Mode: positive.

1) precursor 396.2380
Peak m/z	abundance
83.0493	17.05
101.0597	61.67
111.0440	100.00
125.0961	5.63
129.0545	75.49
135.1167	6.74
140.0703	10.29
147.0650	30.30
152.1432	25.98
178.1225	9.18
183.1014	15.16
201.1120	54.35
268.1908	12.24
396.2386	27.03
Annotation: Tentative formulas, best first: C21H34NO6+ 0.87. Assuming C21H34NO6+: fragments: 268.1908 C15H26NO3+, 201.1120 C10H17O4+, 183.1014 C10H15O3+, 178.1225 C11H16NO+, 152.1432 C10H18N+, 147.0650 C6H11O4+, 135.1167 C10H15+, 129.0545 C6H9O3+, 125.0961 C8H13O+, 111.0440 C6H7O2+, 101.0597 C5H9O2+, 83.0493 C5H7O+. Eluted at 4.7 min.

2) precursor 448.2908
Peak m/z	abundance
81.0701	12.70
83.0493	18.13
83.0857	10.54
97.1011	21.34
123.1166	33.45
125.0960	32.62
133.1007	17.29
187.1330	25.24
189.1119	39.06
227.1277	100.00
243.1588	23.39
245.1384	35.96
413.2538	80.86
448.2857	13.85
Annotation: Ion formula probably C22H42NO8+. Eluted at 4.7 min.
Annotated peaks: m/z 448.2857 C22H42NO8+ (precursor); m/z 413.2538 C22H37O7+; m/z 245.1384 C12H21O5+; m/z 243.1588 C13H23O4+; m/z 227.1277 C12H19O4+; m/z 189.1119 C9H17O4+; m/z 187.1330 C10H19O3+; m/z 133.1007 C10H13+; m/z 125.0960 C8H13O+; m/z 123.1166 C9H15+; m/z 97.1011 C7H13+; m/z 83.0857 C6H11+; m/z 83.0493 C5H7O+; m/z 81.0701 C6H9+

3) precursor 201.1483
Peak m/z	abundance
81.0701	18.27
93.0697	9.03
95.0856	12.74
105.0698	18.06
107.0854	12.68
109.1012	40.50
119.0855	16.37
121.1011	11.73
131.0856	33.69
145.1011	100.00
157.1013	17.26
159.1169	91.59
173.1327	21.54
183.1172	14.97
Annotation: The ion is C11H21O3+. A better scan would help confirm this. Eluted at 4.7 min.

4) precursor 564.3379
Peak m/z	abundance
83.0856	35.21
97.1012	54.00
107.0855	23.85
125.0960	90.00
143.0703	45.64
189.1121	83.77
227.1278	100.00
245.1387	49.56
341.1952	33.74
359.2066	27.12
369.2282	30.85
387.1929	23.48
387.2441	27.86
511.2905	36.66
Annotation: Ion formula probably C27H50NO11+. Eluted at 4.8 min.
Annotated peaks: m/z 511.2905 C27H43O9+; m/z 369.2282 C20H33O6+; m/z 359.2066 C18H31O7+; m/z 341.1952 C18H29O6+; m/z 245.1387 C12H21O5+; m/z 227.1278 C12H19O4+; m/z 189.1121 C9H17O4+; m/z 143.0703 C7H11O3+; m/z 125.0960 C8H13O+; m/z 107.0855 C8H11+; m/z 97.1012 C7H13+; m/z 83.0856 C6H11+

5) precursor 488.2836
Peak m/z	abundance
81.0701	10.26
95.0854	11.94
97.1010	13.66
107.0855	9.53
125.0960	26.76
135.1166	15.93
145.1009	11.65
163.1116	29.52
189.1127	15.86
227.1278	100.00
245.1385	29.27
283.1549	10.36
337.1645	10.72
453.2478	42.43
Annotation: Losses from the precursor: H2O + NH3 to 453.2478. Tentative formulas, best first: C24H42NO9+ 0.56. Top candidate: [M+NH4]+ of C24H38O9. Assuming C24H42NO9+: fragment formulas: 453.2478 C24H37O8+, 283.1549 C15H23O5+, 245.1385 C12H21O5+, 227.1278 C12H19O4+, 189.1127 C9H17O4+, 163.1116 C11H15O+, 145.1009 C11H13+, 135.1166 C10H15+, 125.0960 C8H13O+, 107.0855 C8H11+, 97.1010 C7H13+, 95.0854 C7H11+, 81.0701 C6H9+. Eluted at 4.8 min.

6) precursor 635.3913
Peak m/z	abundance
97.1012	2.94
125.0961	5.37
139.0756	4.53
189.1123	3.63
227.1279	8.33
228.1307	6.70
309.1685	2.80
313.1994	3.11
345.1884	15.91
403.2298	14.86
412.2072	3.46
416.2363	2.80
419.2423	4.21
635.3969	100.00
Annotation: Small ions: 125.0961 C8H13O+, 97.1012 C7H13+. Eluted at 4.8 min.

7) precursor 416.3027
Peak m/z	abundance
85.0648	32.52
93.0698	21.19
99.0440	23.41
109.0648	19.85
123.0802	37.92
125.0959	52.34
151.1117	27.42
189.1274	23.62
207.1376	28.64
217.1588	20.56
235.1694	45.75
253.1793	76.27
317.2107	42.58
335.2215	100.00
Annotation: Small ions: 151.1117 C10H15O+, 109.0648 C7H9O+, 99.0440 C5H7O2+, 93.0698 C7H9+, 85.0648 C5H9O+. Eluted at 4.8 min.

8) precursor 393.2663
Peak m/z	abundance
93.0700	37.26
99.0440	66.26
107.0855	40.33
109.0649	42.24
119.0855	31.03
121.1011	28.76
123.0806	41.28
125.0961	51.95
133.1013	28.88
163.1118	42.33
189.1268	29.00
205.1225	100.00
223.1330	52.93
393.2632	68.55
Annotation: Ion formula probably C23H37O5+. Estimated probability 0.79. Eluted at 4.8 min.
Annotated peaks: m/z 393.2632 C23H37O5+ (precursor); m/z 223.1330 C13H19O3+; m/z 205.1225 C13H17O2+; m/z 189.1268 C13H17O+; m/z 163.1118 C11H15O+; m/z 133.1013 C10H13+; m/z 125.0961 C8H13O+; m/z 123.0806 C8H11O+; m/z 121.1011 C9H13+; m/z 119.0855 C9H11+; m/z 109.0649 C7H9O+; m/z 107.0855 C8H11+; m/z 99.0440 C5H7O2+; m/z 93.0700 C7H9+

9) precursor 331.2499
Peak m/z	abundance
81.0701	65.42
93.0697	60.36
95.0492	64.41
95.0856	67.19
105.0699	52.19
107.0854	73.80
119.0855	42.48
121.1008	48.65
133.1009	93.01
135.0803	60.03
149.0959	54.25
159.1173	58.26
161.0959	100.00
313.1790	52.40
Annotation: Small ions: 121.1008 C9H13+, 119.0855 C9H11+, 107.0854 C8H11+, 105.0699 C8H9+, 95.0856 C7H11+, 95.0492 C6H7O+, 93.0697 C7H9+, 81.0701 C6H9+. Eluted at 4.8 min.

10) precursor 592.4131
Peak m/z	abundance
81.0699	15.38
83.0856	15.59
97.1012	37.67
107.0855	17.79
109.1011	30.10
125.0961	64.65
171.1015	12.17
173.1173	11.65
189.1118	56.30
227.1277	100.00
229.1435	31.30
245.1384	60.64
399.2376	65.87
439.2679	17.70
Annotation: Small ions: 173.1173 C9H17O3+, 125.0961 C8H13O+, 109.1011 C8H13+, 107.0855 C8H11+, 97.1012 C7H13+, 83.0856 C6H11+, 81.0699 C6H9+. Eluted at 4.8 min.

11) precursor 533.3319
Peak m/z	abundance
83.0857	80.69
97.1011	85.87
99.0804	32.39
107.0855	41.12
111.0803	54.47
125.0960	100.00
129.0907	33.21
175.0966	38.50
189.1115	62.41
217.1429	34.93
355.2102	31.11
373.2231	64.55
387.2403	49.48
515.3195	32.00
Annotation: Ion formula probably C27H49O10+. Eluted at 4.8 min.
Annotated peaks: m/z 515.3195 C27H47O9+; m/z 373.2231 C19H33O7+; m/z 355.2102 C19H31O6+; m/z 217.1429 C11H21O4+; m/z 189.1115 C9H17O4+; m/z 175.0966 C8H15O4+; m/z 129.0907 C7H13O2+; m/z 125.0960 C8H13O+; m/z 111.0803 C7H11O+; m/z 107.0855 C8H11+; m/z 99.0804 C6H11O+; m/z 97.1011 C7H13+; m/z 83.0857 C6H11+

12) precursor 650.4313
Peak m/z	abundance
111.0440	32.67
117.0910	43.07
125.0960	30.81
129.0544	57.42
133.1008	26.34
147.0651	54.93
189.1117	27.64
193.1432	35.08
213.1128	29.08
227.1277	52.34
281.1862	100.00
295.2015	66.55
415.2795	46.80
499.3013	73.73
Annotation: Small ions: 133.1008 C10H13+, 125.0960 C8H13O+, 117.0910 C6H13O2+, 111.0440 C6H7O2+. Eluted at 4.9 min.

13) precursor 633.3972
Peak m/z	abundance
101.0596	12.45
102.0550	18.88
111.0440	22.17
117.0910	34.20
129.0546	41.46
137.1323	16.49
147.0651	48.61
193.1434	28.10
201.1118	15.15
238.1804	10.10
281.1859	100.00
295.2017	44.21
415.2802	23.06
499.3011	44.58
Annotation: Small ions: 137.1323 C10H17+, 129.0546 C6H9O3+, 117.0910 C6H13O2+, 111.0440 C6H7O2+, 102.0550 C4H8NO2+, 101.0596 C5H9O2+. Eluted at 4.9 min.

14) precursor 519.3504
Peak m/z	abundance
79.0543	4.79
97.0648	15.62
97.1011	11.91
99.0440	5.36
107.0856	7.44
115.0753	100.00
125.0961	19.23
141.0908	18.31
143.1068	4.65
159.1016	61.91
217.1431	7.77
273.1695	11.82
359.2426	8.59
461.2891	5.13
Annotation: Ion formula probably C27H51O9+. Eluted at 4.9 min.
Annotated peaks: m/z 359.2426 C19H35O6+; m/z 273.1695 C14H25O5+; m/z 217.1431 C11H21O4+; m/z 159.1016 C8H15O3+; m/z 143.1068 C8H15O2+; m/z 141.0908 C8H13O2+; m/z 125.0961 C8H13O+; m/z 115.0753 C6H11O2+; m/z 107.0856 C8H11+; m/z 99.0440 C5H7O2+; m/z 97.1011 C7H13+; m/z 97.0648 C6H9O+; m/z 79.0543 C6H7+

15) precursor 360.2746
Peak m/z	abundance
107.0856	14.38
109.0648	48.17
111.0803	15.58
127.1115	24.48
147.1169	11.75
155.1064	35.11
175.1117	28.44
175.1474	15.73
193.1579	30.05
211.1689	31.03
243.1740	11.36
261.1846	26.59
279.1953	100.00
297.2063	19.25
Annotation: Ion formula probably C19H38NO5+. The call may need more than this one scan. Estimated probability 0.58. Eluted at 4.9 min.
Annotated peaks: m/z 297.2063 C17H29O4+; m/z 279.1953 C17H27O3+; m/z 261.1846 C17H25O2+; m/z 243.1740 C17H23O+; m/z 211.1689 C13H23O2+; m/z 193.1579 C13H21O+; m/z 175.1474 C13H19+; m/z 175.1117 C12H15O+; m/z 155.1064 C9H15O2+; m/z 147.1169 C11H15+; m/z 127.1115 C8H15O+; m/z 111.0803 C7H11O+; m/z 109.0648 C7H9O+; m/z 107.0856 C8H11+

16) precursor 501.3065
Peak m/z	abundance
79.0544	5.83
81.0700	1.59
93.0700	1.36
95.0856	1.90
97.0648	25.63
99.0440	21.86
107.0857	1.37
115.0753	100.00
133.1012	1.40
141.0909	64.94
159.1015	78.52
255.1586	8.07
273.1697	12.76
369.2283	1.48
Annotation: Tentative formulas, best first: C26H45O9+ 0.76; C27H49O4S2+ 0.10; C27H41N4O5+ 0.08. Assuming C26H45O9+: fragment formulas: 273.1697 C14H25O5+, 255.1586 C14H23O4+, 159.1015 C8H15O3+, 141.0909 C8H13O2+, 115.0753 C6H11O2+, 99.0440 C5H7O2+, 97.0648 C6H9O+, 79.0544 C6H7+. Eluted at 4.9 min.

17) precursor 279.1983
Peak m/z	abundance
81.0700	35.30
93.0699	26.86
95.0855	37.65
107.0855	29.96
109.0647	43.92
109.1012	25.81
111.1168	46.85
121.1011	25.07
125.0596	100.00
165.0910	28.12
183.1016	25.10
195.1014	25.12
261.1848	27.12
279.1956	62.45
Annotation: Ion formula probably C17H27O3+. Estimated probability 0.80. Eluted at 4.9 min.
Annotated peaks: m/z 279.1956 C17H27O3+ (precursor); m/z 261.1848 C17H25O2+; m/z 195.1014 C11H15O3+; m/z 183.1016 C10H15O3+; m/z 165.0910 C10H13O2+; m/z 125.0596 C7H9O2+; m/z 121.1011 C9H13+; m/z 111.1168 C8H15+; m/z 109.1012 C8H13+; m/z 109.0647 C7H9O+; m/z 107.0855 C8H11+; m/z 95.0855 C7H11+; m/z 93.0699 C7H9+; m/z 81.0700 C6H9+

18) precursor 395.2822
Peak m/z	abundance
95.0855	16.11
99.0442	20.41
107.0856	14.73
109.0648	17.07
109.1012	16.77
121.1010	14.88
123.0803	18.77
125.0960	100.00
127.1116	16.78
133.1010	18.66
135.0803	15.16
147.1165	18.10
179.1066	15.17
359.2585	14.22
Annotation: Small ions: 147.1165 C11H15+, 135.0803 C9H11O+, 133.1010 C10H13+, 125.0960 C8H13O+, 123.0803 C8H11O+, 121.1010 C9H13+, 109.1012 C8H13+, 109.0648 C7H9O+, 107.0856 C8H11+, 99.0442 C5H7O2+, 95.0855 C7H11+. Tentative formulas, best first: C20H43O5S+ 0.21; C22H40N2O2P+ 0.12. Eluted at 4.9 min.

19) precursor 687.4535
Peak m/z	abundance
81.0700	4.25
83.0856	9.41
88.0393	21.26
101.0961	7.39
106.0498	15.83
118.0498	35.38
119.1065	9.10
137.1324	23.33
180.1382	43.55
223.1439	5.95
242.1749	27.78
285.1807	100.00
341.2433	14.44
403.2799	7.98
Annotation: Likely formula C34H62N4O10 ([M+H]+, ion C34H63N4O10+). Estimated probability 0.82. Eluted at 4.9 min.
Annotated peaks: m/z 403.2799 C20H39N2O6+; m/z 341.2433 C18H33N2O4+; m/z 285.1807 C14H25N2O4+; m/z 242.1749 C13H24NO3+; m/z 223.1439 C12H19N2O2+; m/z 180.1382 C11H18NO+; m/z 137.1324 C10H17+; m/z 119.1065 C6H15O2+; m/z 118.0498 C4H8NO3+; m/z 106.0498 C3H8NO3+; m/z 101.0961 C6H13O+; m/z 88.0393 C3H6NO2+; m/z 83.0856 C6H11+; m/z 81.0700 C6H9+
Structure candidates for C34H62N4O10 [M+H]+, most likely first: 0.15 CC1(C)CC(NC(=O)OCCCCCCOC(=O)NC2CC(C)(C)CC(C)(CNC(=O)OCCO)C2)CC(C)(CNC(=O)OCCO)C1 (in silico); 0.03 CC1(C)CC(NC(=O)OCCO)CC(C)(CNC(=O)OCCCCCCOC(=O)NCC2(C)CC(NC(=O)OCCO)CC(C)(C)C2)C1 (in silico); 0.82 not listed

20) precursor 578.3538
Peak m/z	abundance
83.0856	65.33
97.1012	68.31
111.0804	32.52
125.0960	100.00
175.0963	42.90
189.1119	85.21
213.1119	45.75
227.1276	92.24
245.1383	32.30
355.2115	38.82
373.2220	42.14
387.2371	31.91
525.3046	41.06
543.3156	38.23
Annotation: Ion formula probably C28H52NO11+. Eluted at 4.9 min.
Annotated peaks: m/z 543.3156 C28H47O10+; m/z 525.3046 C28H45O9+; m/z 387.2371 C20H35O7+; m/z 373.2220 C19H33O7+; m/z 355.2115 C19H31O6+; m/z 245.1383 C12H21O5+; m/z 227.1276 C12H19O4+; m/z 213.1119 C11H17O4+; m/z 189.1119 C9H17O4+; m/z 175.0963 C8H15O4+; m/z 125.0960 C8H13O+; m/z 111.0804 C7H11O+; m/z 97.1012 C7H13+; m/z 83.0856 C6H11+

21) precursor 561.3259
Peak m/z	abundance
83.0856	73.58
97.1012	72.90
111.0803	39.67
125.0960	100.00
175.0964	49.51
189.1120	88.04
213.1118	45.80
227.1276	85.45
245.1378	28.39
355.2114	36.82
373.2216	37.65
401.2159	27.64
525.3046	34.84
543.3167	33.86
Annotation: Ion formula probably C28H49O11+. Eluted at 4.9 min.
Annotated peaks: m/z 543.3167 C28H47O10+; m/z 525.3046 C28H45O9+; m/z 401.2159 C20H33O8+; m/z 373.2216 C19H33O7+; m/z 355.2114 C19H31O6+; m/z 245.1378 C12H21O5+; m/z 227.1276 C12H19O4+; m/z 213.1118 C11H17O4+; m/z 189.1120 C9H17O4+; m/z 175.0964 C8H15O4+; m/z 125.0960 C8H13O+; m/z 111.0803 C7H11O+; m/z 97.1012 C7H13+; m/z 83.0856 C6H11+

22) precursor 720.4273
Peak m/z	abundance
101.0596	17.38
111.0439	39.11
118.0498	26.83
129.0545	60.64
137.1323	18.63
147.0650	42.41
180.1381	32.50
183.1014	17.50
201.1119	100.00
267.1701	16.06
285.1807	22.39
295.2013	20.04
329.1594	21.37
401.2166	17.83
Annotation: Ion formula probably C34H62N3O13+. Estimated probability 0.64. Eluted at 5.0 min.
Annotated peaks: m/z 401.2166 C20H33O8+; m/z 329.1594 C16H25O7+; m/z 295.2013 C16H27N2O3+; m/z 285.1807 C14H25N2O4+; m/z 267.1701 C14H23N2O3+; m/z 201.1119 C10H17O4+; m/z 183.1014 C10H15O3+; m/z 180.1381 C11H18NO+; m/z 147.0650 C6H11O4+; m/z 137.1323 C10H17+; m/z 129.0545 C6H9O3+; m/z 118.0498 C4H8NO3+; m/z 111.0439 C6H7O2+; m/z 101.0596 C5H9O2+

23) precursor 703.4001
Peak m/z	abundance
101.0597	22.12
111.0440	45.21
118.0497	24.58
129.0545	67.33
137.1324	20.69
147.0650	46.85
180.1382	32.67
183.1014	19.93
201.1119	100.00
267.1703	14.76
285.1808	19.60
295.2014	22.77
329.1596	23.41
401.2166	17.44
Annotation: Small ions: 137.1324 C10H17+, 118.0497 C4H8NO3+, 111.0440 C6H7O2+, 101.0597 C5H9O2+. Tentative formulas, best first: C34H59N2O13+ 0.33. Eluted at 5.0 min.

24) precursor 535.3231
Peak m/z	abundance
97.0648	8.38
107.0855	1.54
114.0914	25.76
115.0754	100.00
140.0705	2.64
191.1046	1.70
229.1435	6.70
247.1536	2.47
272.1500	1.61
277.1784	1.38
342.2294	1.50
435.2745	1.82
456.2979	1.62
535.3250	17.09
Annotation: Ion formula probably C30H47O8+. A better scan would help confirm this. Estimated probability 0.74. Eluted at 5.0 min.
Annotated peaks: m/z 535.3250 C30H47O8+ (precursor); m/z 229.1435 C12H21O4+; m/z 115.0754 C6H11O2+; m/z 97.0648 C6H9O+

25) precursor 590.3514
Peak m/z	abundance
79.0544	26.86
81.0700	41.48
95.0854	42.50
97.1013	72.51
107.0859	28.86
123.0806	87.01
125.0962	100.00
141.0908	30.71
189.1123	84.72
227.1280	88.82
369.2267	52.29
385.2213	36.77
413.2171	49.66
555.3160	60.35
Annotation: Ion formula probably C29H52NO11+. Estimated probability 0.67. Eluted at 5.0 min.
Annotated peaks: m/z 555.3160 C29H47O10+; m/z 413.2171 C21H33O8+; m/z 385.2213 C20H33O7+; m/z 369.2267 C20H33O6+; m/z 227.1280 C12H19O4+; m/z 189.1123 C9H17O4+; m/z 141.0908 C8H13O2+; m/z 125.0962 C8H13O+; m/z 123.0806 C8H11O+; m/z 107.0859 C8H11+; m/z 97.1013 C7H13+; m/z 95.0854 C7H11+; m/z 81.0700 C6H9+; m/z 79.0544 C6H7+

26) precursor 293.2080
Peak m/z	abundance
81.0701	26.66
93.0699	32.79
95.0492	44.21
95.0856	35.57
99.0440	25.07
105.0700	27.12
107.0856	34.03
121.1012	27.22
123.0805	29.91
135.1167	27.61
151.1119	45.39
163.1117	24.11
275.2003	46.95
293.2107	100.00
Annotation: Small ions: 99.0440 C5H7O2+, 95.0856 C7H11+, 93.0699 C7H9+, 81.0701 C6H9+. Eluted at 5.0 min.

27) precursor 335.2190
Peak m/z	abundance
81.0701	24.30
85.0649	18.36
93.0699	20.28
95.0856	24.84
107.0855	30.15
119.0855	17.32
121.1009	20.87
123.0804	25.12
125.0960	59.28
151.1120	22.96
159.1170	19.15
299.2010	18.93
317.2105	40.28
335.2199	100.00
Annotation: Ion formula probably C18H32NaO4+. This ion alone may not settle the call. Estimated probability 0.63. Eluted at 5.0 min.
Annotated peaks: m/z 335.2199 C18H32NaO4+ (precursor); m/z 159.1170 C12H15+; m/z 151.1120 C10H15O+; m/z 125.0960 C8H13O+; m/z 123.0804 C8H11O+; m/z 121.1009 C9H13+; m/z 119.0855 C9H11+; m/z 107.0855 C8H11+; m/z 95.0856 C7H11+; m/z 93.0699 C7H9+; m/z 85.0649 C5H9O+; m/z 81.0701 C6H9+

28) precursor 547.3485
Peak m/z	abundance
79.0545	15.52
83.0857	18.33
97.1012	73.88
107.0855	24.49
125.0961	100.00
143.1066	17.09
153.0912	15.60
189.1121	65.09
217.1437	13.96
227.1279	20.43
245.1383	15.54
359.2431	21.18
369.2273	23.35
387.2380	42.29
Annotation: Likely formula C28H50O10 ([M+H]+, ion C28H51O10+). Estimated probability 0.84. Eluted at 5.0 min.
Annotated peaks: m/z 387.2380 C20H35O7+; m/z 369.2273 C20H33O6+; m/z 359.2431 C19H35O6+; m/z 245.1383 C12H21O5+; m/z 227.1279 C12H19O4+; m/z 217.1437 C11H21O4+; m/z 189.1121 C9H17O4+; m/z 153.0912 C9H13O2+; m/z 143.1066 C8H15O2+; m/z 125.0961 C8H13O+; m/z 107.0855 C8H11+; m/z 97.1012 C7H13+; m/z 83.0857 C6H11+; m/z 79.0545 C6H7+

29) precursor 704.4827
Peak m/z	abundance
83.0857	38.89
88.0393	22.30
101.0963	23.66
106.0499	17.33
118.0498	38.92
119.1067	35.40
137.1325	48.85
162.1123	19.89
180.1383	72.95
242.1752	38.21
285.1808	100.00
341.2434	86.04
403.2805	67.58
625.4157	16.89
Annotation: Small ions: 137.1325 C10H17+, 119.1067 C6H15O2+, 118.0498 C4H8NO3+, 106.0499 C3H8NO3+, 101.0963 C6H13O+, 88.0393 C3H6NO2+, 83.0857 C6H11+. Eluted at 5.0 min.

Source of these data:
Organism listed for the study: Homo sapiens
Mass spectrometer: Q Exactive
Preparation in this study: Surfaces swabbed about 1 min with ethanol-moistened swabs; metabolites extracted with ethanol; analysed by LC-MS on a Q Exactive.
Material: surface swab
Setting: house
Extract: ethanol
Dataset: Homechem LCMS data
